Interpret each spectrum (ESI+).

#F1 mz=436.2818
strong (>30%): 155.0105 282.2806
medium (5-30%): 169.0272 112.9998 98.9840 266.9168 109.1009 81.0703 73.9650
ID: Ion formula probably C21H43NO6P+. Eluted at 6.0 min.
Peak formulas, by exact mass: 81.0703 C6H9+; 98.9840 H4O4P+; 109.1009 C8H13+; 112.9998 CH6O4P+; 155.0105 C3H8O5P+; 169.0272 C4H10O5P+; 282.2806 C18H36NO+

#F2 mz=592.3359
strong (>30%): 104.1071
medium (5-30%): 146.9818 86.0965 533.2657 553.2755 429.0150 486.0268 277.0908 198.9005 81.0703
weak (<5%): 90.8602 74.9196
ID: Likely the lipid LPC 22:5 (C30H52NO7P, [M+Na]+). Eluted at 6.0 min.
Peak formulas, by exact mass: 81.0703 C6H9+; 86.0965 C5H12N+; 104.1071 C5H14NO+; 146.9818 C2H5NaO4P+; 533.2657 C27H43NaO7P+ (loss of C3H9N)

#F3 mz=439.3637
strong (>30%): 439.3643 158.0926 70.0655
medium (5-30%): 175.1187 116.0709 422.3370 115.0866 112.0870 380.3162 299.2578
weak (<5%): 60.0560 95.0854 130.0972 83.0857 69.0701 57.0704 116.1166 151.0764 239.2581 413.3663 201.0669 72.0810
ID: A weak lead: FA 18:1 amide of arginine, C24H46N4O3, [M+H]+. Eluted at 6.1 min.
Peak formulas, by exact mass: 57.0704 C4H9+; 69.0701 C5H9+; 70.0655 C4H8N+; 72.0810 C4H10N+; 83.0857 C6H11+; 95.0854 C7H11+; 112.0870 C5H10N3+; 115.0866 C5H11N2O+; 116.0709 C5H10NO2+; 130.0972 C5H12N3O+; 151.0764 C9H11O2+; 158.0926 C6H12N3O2+; 175.1187 C6H15N4O2+; 299.2578 C18H35O3+; 380.3162 C23H42NO3+ (loss of CH5N3); 422.3370 C24H44N3O3+ (loss of NH3); 439.3643 precursor

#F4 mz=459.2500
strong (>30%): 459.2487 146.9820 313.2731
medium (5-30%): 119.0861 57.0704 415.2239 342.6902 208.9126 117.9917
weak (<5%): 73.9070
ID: Fragments with one fitting formula: 119.0861 C9H11+, 57.0704 C4H9+. Ranked ion formulas (unconfirmed): C21H41NaO7P+ 0.19. Eluted at 6.1 min.

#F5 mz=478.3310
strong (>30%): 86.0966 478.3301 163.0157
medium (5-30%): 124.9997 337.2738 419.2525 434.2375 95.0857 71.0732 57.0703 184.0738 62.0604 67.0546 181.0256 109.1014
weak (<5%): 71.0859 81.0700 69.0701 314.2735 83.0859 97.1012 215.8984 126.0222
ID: Likely the lipid LPC 16:0 (C24H50NO7P, [M+H-H2O]+). Eluted at 6.1 min.
Peak formulas, by exact mass: 57.0703 C4H9+; 62.0604 C2H8NO+; 67.0546 C5H7+; 71.0859 C5H11+; 86.0966 C5H12N+; 95.0857 C7H11+; 109.1014 C8H13+; 124.9997 C2H6O4P+; 163.0157 C5H8O4P+; 181.0256 C5H10O5P+; 184.0738 C5H15NO4P+; 337.2738 C21H37O3+; 478.3301 precursor

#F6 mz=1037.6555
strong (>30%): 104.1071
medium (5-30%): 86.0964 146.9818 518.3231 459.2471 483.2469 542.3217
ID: A weak lead: LPC 17:1, C25H50NO7P, [2M+Na]+. This ion alone may not settle the call. Eluted at 6.1 min.
Peak formulas, by exact mass: 86.0964 C5H12N+; 104.1071 C5H14NO+; 146.9818 C2H5NaO4P+

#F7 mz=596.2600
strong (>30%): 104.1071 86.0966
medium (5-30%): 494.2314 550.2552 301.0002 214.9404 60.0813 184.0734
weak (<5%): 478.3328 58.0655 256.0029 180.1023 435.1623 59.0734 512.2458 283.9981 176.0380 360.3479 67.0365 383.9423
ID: Precursor loses CH2O2 to 550.2552. Fragments with one fitting formula: 104.1071 C5H14NO+, 86.0966 C5H12N+, 60.0813 C3H10N+. Commonly read as 104.1071 (choline), though other structures fit. Eluted at 6.1 min.

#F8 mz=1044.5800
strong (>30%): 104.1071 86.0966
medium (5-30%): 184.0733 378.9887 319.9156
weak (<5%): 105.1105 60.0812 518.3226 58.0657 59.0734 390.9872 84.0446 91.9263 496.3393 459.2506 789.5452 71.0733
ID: Fragments with one fitting formula: 104.1071 C5H14NO+, 86.0966 C5H12N+. Commonly read as 104.1071 (choline), though other structures fit. Eluted at 6.1 min.

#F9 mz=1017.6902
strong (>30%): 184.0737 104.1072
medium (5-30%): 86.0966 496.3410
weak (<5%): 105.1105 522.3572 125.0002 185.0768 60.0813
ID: Fragments with one fitting formula: 104.1072 C5H14NO+, 86.0966 C5H12N+. Commonly read as 104.1072 (choline), though other structures fit. Eluted at 6.2 min.

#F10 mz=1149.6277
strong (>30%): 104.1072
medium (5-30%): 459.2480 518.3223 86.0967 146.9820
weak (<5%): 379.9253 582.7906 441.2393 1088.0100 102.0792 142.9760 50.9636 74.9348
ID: Fragments with one fitting formula: 104.1072 C5H14NO+, 86.0967 C5H12N+. Commonly read as 104.1072 (choline), 86.0967 (leucine or isoleucine immonium), though other structures fit. Eluted at 6.2 min.

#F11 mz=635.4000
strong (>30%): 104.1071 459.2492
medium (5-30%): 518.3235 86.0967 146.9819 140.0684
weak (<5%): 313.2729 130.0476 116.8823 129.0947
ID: Fragments with one fitting formula: 104.1071 C5H14NO+, 86.0967 C5H12N+. Commonly read as 104.1071 (choline), though other structures fit. Eluted at 6.2 min.

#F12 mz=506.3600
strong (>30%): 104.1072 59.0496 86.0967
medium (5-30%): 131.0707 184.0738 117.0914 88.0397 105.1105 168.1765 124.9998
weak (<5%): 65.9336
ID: Composition C26H53NO6P+; not identified further. Likely class: Glycerophospholipids. Eluted at 6.2 min.
Peak formulas, by exact mass: 59.0496 C3H7O+; 86.0967 C5H12N+; 88.0397 C3H6NO2+; 104.1072 C5H14NO+; 117.0914 C6H13O2+; 124.9998 C2H6O4P+; 131.0707 C6H11O3+; 184.0738 C5H15NO4P+

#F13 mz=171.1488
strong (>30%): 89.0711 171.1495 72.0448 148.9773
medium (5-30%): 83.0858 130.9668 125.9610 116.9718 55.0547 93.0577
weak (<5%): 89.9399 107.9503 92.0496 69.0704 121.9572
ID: Tentatively 3-Cyclohexyl-1,1-dimethylurea, CN(C)C(=O)NC1CCCCC1 (C9H18N2O, [M+H]+). Eluted at 6.2 min.
Possible structures for C9H18N2O [M+H]+ (probability): 3-Cyclohexyl-1,1-dimethylurea, CN(C)C(=O)NC1CCCCC1, p=58%; other, p=42%
Peak formulas, by exact mass: 55.0547 C4H7+; 72.0448 C3H6NO+ (loss of C6H13N); 83.0858 C6H11+ (loss of C3H8N2O); 89.0711 C3H9N2O+ (loss of C6H10); 171.1495 precursor

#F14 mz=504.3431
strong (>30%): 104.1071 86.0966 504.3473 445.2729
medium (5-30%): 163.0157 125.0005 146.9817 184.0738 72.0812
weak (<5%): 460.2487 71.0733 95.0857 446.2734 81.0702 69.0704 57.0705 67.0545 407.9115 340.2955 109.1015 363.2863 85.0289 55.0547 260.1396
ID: Fragments with one fitting formula: 104.1071 C5H14NO+, 86.0966 C5H12N+, 72.0812 C4H10N+. Commonly read as 104.1071 (choline), though other structures fit. Eluted at 6.2 min.

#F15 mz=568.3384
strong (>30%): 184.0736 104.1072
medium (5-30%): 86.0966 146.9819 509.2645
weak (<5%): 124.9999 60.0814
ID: Likely the lipid LPC 22:6 (C30H50NO7P, [M+H]+). Eluted at 6.3 min.
Peak formulas, by exact mass: 86.0966 C5H12N+; 104.1072 C5H14NO+; 184.0736 C5H15NO4P+

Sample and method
Species: Mus musculus
Acquired on: Q Exactive
Preparation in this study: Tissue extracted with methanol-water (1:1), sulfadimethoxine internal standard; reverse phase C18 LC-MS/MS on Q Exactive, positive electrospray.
Sample: extract: methanol-water (1:1); method: reverse phase C18, positive ESI, Q Exactive; material: colon
Data set: ABX 3D Mouse Plates 1-16
